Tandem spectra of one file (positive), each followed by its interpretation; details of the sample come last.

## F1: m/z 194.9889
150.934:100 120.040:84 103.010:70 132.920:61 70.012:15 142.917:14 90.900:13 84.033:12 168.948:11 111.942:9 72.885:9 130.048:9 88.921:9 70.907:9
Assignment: Reads as inorganic or metal-containing ion. RT = 52 s

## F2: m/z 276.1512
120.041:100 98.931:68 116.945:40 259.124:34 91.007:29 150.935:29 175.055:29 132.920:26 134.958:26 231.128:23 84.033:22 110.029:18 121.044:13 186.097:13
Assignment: Mass differences fit NH3 to 259.124, CH3NO to 231.128. RT = 52 s

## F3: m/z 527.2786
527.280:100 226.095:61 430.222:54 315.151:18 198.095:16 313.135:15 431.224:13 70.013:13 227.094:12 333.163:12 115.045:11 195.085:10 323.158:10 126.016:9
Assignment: Ranked ion formulas (unconfirmed): C26H43N2O7S+ (score 0.12, explains 91%). RT = 55 s

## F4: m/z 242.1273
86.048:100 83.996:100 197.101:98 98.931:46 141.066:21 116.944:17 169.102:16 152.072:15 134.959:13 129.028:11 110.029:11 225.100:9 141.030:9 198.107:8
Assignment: No confident match or formula. RT = 80 s

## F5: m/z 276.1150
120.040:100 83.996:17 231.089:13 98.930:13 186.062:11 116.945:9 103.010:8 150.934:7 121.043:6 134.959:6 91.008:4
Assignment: Unknown. RT = 89 s

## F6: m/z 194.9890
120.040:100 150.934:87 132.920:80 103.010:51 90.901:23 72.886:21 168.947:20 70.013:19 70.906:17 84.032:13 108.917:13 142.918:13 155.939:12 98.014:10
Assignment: Reads as inorganic or metal-containing ion. RT = 93 s

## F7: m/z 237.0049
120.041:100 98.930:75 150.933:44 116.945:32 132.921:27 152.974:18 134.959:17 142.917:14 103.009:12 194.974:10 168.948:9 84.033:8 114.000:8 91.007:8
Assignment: Reads as inorganic or metal-containing ion. RT = 94 s

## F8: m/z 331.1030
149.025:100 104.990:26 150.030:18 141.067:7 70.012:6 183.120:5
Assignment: Best ion formula, uncertain: C14H19O9+. Some main peaks are unassigned, so the spectrum may be mixed. RT = 116 s

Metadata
Species: Pseudomonas fluorescens
Mass spectrometer: impact HD
Medium: DSMZ medium 830
Setting: growth temperature 30 C
Strain: DSM 106121
Extract: methanol
Project: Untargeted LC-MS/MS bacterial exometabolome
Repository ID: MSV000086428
